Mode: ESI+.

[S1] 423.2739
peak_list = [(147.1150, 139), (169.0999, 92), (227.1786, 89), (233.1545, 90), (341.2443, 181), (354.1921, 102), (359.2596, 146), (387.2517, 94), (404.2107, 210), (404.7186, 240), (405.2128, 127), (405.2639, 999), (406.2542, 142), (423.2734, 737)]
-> Best ion formula, uncertain: C24H39O6+. RT = 5.4 min

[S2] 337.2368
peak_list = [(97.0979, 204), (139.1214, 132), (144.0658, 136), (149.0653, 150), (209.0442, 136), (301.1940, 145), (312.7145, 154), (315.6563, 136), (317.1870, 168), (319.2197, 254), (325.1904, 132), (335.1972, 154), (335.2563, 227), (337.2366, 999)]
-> Best ion formula, uncertain: C20H33O4+. Some main peaks are unassigned, so the spectrum may be mixed. RT = 5.4 min

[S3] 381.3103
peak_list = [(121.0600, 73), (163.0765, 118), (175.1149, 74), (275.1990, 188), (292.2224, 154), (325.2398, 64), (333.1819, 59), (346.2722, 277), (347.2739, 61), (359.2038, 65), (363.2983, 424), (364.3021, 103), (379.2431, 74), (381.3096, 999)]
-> Best ion formula, uncertain: C22H41N2O3+. RT = 5.4 min

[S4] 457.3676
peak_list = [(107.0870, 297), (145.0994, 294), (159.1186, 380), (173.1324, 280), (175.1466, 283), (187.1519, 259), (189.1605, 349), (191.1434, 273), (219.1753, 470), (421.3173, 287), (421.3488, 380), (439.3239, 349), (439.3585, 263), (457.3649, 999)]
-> Ion formula C30H49O3+; adduct and structure open. RT = 5.4 min

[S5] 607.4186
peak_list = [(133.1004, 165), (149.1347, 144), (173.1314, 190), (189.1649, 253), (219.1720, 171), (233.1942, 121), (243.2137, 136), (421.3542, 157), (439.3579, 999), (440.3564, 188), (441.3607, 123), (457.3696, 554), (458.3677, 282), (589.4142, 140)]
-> Ion formula C35H59O8+; adduct and structure open. This scan alone may not settle the call. RT = 5.4 min

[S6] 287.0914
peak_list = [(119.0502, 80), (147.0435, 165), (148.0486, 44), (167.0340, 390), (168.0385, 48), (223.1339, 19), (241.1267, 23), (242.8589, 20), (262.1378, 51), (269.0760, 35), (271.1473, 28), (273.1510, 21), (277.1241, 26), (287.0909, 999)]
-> C16H15O5+; most likely C16H14O5 as [M+H]+. No structure assigned. Class: Flavonoids. RT = 5.5 min.
Chance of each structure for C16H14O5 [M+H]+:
  Sakuranetin, COc1cc(O)c2c(c1)OC(c1ccc(O)cc1)CC2=O (15%)
  Helichrysetin, COc1cc(O)cc(O)c1C(=O)C=Cc1ccc(O)cc1 (6%)
  COc1cc(O)c2c(c1)OC(c1cccc(O)c1)CC2=O (in silico) (4%)
  Poriol, Cc1c(O)cc2c(c1O)C(=O)CC(c1ccc(O)cc1)O2 (3%)
  something else (72%)

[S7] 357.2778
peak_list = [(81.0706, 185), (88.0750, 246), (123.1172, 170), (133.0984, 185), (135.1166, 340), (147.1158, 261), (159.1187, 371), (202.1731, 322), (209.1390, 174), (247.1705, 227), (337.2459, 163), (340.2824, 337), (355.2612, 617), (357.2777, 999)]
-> Best ion formula, uncertain: C24H37O2+. Some main peaks are unassigned, so the spectrum may be mixed. RT = 5.5 min

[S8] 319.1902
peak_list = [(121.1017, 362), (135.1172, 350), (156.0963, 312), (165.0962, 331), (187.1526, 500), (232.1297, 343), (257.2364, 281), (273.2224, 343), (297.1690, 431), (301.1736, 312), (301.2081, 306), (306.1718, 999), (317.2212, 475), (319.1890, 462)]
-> Best ion formula, uncertain: C19H27O4+. Some main peaks are unassigned, so the spectrum may be mixed. RT = 5.5 min

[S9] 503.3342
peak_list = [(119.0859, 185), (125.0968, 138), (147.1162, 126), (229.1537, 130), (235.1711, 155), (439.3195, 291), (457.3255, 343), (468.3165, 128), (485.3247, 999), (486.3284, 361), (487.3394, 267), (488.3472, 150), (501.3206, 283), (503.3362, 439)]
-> Best ion formula, uncertain: C28H48NaO6+. RT = 5.6 min

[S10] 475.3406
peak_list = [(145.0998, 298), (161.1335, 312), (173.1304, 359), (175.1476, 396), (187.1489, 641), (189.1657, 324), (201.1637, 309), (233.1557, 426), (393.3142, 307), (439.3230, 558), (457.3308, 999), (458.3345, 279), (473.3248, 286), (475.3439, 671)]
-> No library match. Formula: undetermined. RT = 5.6 min

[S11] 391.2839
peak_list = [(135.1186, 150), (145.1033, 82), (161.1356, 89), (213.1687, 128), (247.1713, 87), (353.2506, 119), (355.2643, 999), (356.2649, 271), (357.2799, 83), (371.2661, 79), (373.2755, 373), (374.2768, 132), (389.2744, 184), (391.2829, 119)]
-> Ion formula C24H39O4+; adduct and structure open. This scan alone may not settle the call. RT = 5.6 min

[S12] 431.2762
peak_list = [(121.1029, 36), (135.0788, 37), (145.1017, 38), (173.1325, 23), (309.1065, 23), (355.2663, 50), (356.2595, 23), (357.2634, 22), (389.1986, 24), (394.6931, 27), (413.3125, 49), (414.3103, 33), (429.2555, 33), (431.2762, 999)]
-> Best ion formula, uncertain: C24H40NaO5+. This scan alone may not settle the call. RT = 5.6 min

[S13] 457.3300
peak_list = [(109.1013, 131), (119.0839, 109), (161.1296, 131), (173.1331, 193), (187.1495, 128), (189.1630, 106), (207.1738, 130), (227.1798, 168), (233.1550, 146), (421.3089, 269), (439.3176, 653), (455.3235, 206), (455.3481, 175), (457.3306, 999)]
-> Best ion formula, uncertain: C29H45O4+. RT = 5.6 min

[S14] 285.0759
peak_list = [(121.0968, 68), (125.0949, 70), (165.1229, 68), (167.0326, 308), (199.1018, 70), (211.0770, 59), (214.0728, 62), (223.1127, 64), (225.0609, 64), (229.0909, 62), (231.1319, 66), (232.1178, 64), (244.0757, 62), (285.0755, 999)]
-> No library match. Formula: undetermined. Small ions: 165.1229 C6H17N2O3+, 121.0968 C4H13N2O2+. RT = 5.7 min

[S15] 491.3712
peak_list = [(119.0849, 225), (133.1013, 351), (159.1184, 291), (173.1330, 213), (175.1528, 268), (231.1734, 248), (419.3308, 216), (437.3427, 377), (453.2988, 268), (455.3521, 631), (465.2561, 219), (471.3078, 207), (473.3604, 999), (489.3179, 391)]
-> Best ion formula, uncertain: C30H51O5+. RT = 5.7 min

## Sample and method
Organism or sample type: Mus musculus
Acquired on: maXis
Preparation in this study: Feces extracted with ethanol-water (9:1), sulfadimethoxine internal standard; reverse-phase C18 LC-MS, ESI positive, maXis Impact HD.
Sample: antibiotics: none; strain: FVB; extract: ethanol-water (9:1); health: TGFbRflox/flox; material: feces; method: reverse phase C18, ESI positive, maXis Impact HD; time: 2-3 months; treatment: normal chow diet
Project: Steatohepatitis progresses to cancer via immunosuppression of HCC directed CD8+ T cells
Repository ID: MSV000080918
